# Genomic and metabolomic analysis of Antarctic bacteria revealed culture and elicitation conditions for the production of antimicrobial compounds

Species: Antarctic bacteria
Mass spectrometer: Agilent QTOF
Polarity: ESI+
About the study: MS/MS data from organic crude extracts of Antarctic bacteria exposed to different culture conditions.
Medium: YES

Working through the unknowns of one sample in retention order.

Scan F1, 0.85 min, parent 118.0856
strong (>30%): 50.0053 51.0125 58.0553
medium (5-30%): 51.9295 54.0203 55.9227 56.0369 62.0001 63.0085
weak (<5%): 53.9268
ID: Ion formula C5H12NO2+; adduct and structure open. This scan alone may not settle the call. Some main peaks are unassigned, so the spectrum may be mixed.

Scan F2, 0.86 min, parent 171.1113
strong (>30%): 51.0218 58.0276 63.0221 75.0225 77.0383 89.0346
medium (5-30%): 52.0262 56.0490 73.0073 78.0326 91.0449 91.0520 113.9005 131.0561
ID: Ion formula C8H15N2O2+; adduct and structure open. This scan alone may not settle the call. (p = 0.93).
Assigned peaks: 89.0346 = C2H5N2O2+ (C6H10 lost); 78.0326 = C5H4N+ (C3H11NO2 lost); 77.0383 = C6H5+ (C2H10N2O2 lost); 63.0221 = C5H3+; 58.0276 = C2H4NO+; 56.0490 = C3H6N+; 51.0218 = C4H3+

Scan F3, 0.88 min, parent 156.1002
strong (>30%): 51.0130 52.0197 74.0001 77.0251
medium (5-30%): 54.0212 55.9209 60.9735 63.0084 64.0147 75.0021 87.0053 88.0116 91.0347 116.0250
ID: Ion formula probably C8H14NO2+. This scan alone may not settle the call. Some main peaks are unassigned, so the spectrum may be mixed.

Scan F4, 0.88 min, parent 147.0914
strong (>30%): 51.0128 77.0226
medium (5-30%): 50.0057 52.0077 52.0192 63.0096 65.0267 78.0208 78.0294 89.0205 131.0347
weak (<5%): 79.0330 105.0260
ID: Ion formula C9H11N2+; adduct and structure open. Another ion of the same compound would help confirm this. Some main peaks are unassigned, so the spectrum may be mixed.

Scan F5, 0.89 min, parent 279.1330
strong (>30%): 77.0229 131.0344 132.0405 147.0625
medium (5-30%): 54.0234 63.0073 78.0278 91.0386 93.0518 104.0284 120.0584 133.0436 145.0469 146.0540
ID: Likely alpha-ribazole, Cc1cc2ncn(C3OC(CO)C(O)C3O)c2cc1C (C14H18N2O4, [M+H]+). Class: Nucleoside and nucleotide analogues. This scan alone may not settle the call. (p = 0.72).
Assigned peaks: 131.0344 = C5H7O4+; 91.0386 = C3H7O3+; 77.0229 = C2H5O3+; 63.0073 = CH3O3+
Candidates for C14H18N2O4 [M+H]+, with the chance of each: alpha-ribazole, Cc1cc2ncn(C3OC(CO)C(O)C3O)c2cc1C 72%; 2-(5,6-dimethylbenzimidazol-1-yl)oxane-3,4,5-triol, Cc1cc2ncn(C3OCC(O)C(O)C3O)c2cc1C 4%; other 24%

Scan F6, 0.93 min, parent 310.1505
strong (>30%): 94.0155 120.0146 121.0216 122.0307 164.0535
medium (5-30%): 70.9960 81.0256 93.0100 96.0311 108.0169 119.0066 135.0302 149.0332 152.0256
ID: C13H20N5O4+; most likely C13H19N5O4 as [M+H]+. No structure assigned. Class: Purine nucleosides. This scan alone may not settle the call. (p = 0.92).
Assigned peaks: 149.0332 = C7H5N2O2+; 135.0302 = C5H3N4O+
Candidates for C13H19N5O4 [M+H]+, with the chance of each: COC1C(CO)OC(n2cnc3c(N(C)C)ncnc32)C1O 12%; COC1C(O)C(CO)OC1n1cnc2c(N(C)C)ncnc21 4%; COCC1OC(n2cnc3c(N(C)C)ncnc32)C(O)C1O (in silico) 4%; other 80%

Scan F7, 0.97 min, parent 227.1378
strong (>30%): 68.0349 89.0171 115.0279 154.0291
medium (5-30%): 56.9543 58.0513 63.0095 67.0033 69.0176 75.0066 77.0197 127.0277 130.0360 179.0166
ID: Ion formula probably C11H19N2O3+. This scan alone may not settle the call.

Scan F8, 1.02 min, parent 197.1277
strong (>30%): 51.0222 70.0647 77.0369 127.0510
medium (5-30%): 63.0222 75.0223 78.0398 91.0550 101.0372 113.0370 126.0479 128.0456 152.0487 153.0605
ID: Ion formula probably C10H17N2O2+. (p = 0.81).
Assigned peaks: 127.0510 = C5H7N2O2+ (C5H10 lost); 101.0372 = C8H5+ (C2H12N2O2 lost); 91.0550 = C7H7+; 77.0369 = C6H5+; 70.0647 = C4H8N+; 63.0222 = C5H3+; 51.0222 = C4H3+

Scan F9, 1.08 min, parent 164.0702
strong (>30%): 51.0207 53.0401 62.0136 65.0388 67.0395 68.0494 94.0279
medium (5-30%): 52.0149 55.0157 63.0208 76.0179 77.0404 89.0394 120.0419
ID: C9H10NO2+; most likely C9H9NO2 as [M+H]+. No structure assigned. Some main peaks are unassigned, so the spectrum may be mixed.

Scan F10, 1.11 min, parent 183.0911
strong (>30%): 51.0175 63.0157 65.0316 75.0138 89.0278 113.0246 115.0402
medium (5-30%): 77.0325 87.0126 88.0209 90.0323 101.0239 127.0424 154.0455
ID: Ion formula probably C12H11N2+. This scan alone may not settle the call. Some main peaks are unassigned, so the spectrum may be mixed.

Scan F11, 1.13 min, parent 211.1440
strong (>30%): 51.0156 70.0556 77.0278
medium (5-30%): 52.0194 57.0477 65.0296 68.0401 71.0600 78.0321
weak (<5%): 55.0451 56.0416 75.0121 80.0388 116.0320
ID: Ion formula probably C11H19N2O2+. This scan alone may not settle the call. Some main peaks are unassigned, so the spectrum may be mixed.

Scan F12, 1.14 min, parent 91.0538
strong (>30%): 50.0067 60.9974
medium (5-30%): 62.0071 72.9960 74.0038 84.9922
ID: Ion formula probably C7H7+. This scan alone may not settle the call. Some main peaks are unassigned, so the spectrum may be mixed.

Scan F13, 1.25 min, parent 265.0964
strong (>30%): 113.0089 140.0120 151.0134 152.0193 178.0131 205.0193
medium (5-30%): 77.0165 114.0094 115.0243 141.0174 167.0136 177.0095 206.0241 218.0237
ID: Ion formula probably C16H13N2O2+. This scan alone may not settle the call. Some main peaks are unassigned, so the spectrum may be mixed.

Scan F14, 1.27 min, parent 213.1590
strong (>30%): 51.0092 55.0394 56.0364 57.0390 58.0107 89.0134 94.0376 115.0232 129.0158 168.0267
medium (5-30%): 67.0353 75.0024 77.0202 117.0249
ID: Ion formula C11H21N2O2+; adduct and structure open. This scan alone may not settle the call. Some main peaks are unassigned, so the spectrum may be mixed.

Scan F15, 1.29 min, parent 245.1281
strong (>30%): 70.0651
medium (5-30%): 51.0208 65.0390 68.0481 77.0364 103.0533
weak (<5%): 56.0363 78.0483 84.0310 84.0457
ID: [M+H]+ of C14H16N2O2; a weak lead is cyclo(L-Phe-D-Pro), O=C1NC(Cc2ccccc2)C(=O)N2CCCC12 or something close to it. (p = 0.68).
Assigned peaks: 103.0533 = C8H7+; 84.0457 = C4H6NO+; 70.0651 = C4H8N+; 68.0481 = C4H6N+; 65.0390 = C5H5+
Candidates for C14H16N2O2 [M+H]+, with the chance of each: cyclo(L-Phe-D-Pro), O=C1NC(Cc2ccccc2)C(=O)N2CCCC12 68%; other 32%

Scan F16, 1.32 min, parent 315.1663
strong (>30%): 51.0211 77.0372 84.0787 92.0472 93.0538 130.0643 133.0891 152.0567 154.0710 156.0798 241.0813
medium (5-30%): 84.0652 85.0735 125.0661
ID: By mass alone: 93.0538 C3H9O3+. No confident formula. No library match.

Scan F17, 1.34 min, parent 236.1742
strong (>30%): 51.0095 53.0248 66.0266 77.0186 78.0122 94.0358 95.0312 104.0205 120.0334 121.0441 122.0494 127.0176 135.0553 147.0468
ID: Ion formula probably C13H22N3O+. This scan alone may not settle the call. Some main peaks are unassigned, so the spectrum may be mixed.

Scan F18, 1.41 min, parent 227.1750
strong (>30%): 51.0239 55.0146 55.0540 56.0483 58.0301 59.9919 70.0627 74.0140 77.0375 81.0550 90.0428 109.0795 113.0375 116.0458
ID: Ion formula probably C12H23N2O2+. This scan alone may not settle the call. (p = 0.70).
Assigned peaks: 113.0375 = C9H5+; 77.0375 = C6H5+; 58.0301 = C2H4NO+; 56.0483 = C3H6N+; 55.0540 = C4H7+; 51.0239 = C4H3+
Candidates for C12H22N2O2 [M+H]+, with the chance of each: 1-N,2-N-bis(prop-2-enoxy)cyclohexane-1,2-diamine, C=CCONC1CCCCC1NOCC=C 10%; CC(=NOCC(O)CNC(C)(C)C)C1C=C1 (in silico) 8%; other 82%

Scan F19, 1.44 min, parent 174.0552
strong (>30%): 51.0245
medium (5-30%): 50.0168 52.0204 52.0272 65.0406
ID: Ion formula C10H8NO2+; adduct and structure open. This scan alone may not settle the call. Some main peaks are unassigned, so the spectrum may be mixed.

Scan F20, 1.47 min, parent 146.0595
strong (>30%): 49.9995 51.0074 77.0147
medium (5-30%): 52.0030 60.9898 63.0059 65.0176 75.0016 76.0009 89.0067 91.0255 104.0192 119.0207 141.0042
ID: Ion formula C9H8NO+; adduct and structure open. This scan alone may not settle the call. Some main peaks are unassigned, so the spectrum may be mixed.

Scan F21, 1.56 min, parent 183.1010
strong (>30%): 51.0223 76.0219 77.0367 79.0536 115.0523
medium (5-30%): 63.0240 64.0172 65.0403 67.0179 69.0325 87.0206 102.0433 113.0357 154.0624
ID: C10H15O3+; most likely C10H14O3 as [M+H]+. No structure assigned. (p = 0.89).
Assigned peaks: 115.0523 = C9H7+ (CH8O3 lost); 79.0536 = C6H7+; 77.0367 = C6H5+; 69.0325 = C4H5O+; 67.0179 = C4H3O+; 63.0240 = C5H3+; 51.0223 = C4H3+

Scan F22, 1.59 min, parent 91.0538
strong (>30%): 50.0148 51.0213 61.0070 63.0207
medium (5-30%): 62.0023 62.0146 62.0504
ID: Ion formula probably C7H7+. (p = 0.83).
Assigned peaks: 51.0213 = C4H3+ (C3H4 lost)

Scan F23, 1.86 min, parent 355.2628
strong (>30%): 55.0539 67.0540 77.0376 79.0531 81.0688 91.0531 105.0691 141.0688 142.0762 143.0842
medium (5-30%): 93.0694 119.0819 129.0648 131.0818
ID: By mass alone: 55.0539 C4H7+. No confident formula. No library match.

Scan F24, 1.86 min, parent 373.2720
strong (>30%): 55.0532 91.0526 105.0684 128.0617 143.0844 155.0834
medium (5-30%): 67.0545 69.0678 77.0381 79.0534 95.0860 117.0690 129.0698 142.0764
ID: C24H37O3+; most likely C24H36O3 as [M+H]+. No structure assigned. Class: Steroids and steroid derivatives. (p = 0.71).
Assigned peaks: 155.0834 = C12H11+; 143.0844 = C11H11+; 129.0698 = C10H9+; 117.0690 = C9H9+; 105.0684 = C8H9+; 95.0860 = C7H11+; 91.0526 = C7H7+; 79.0534 = C6H7+; 77.0381 = C6H5+; 67.0545 = C5H7+; 55.0532 = C4H7+

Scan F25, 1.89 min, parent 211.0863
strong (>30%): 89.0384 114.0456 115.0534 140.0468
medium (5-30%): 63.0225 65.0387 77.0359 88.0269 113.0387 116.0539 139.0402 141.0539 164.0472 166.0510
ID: C13H11N2O+; most likely C13H10N2O as [M+H]+. No structure assigned. (p = 0.87).
Assigned peaks: 115.0534 = C9H7+ (C4H4N2O lost); 113.0387 = C9H5+ (C4H6N2O lost); 89.0384 = C7H5+; 65.0387 = C5H5+; 63.0225 = C5H3+

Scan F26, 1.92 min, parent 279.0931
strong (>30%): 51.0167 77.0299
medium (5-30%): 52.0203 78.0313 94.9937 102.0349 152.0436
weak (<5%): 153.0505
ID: Ion formula probably C8H15N4O7+. This scan alone may not settle the call. Some main peaks are unassigned, so the spectrum may be mixed.

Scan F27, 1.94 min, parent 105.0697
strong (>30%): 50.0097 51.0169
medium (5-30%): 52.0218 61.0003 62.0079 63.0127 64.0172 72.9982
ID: Ion formula C8H9+; adduct and structure open. Some main peaks are unassigned, so the spectrum may be mixed.

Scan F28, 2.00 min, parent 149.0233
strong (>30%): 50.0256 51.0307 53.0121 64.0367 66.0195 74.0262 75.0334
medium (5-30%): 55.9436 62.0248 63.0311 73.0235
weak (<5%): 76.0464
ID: Ion formula probably C8H5O3+. Some main peaks are unassigned, so the spectrum may be mixed.

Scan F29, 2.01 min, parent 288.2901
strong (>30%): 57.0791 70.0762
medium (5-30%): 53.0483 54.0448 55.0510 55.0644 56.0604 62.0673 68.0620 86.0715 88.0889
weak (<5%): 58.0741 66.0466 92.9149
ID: Ion formula probably C17H38NO2+. This scan alone may not settle the call. Some main peaks are unassigned, so the spectrum may be mixed.
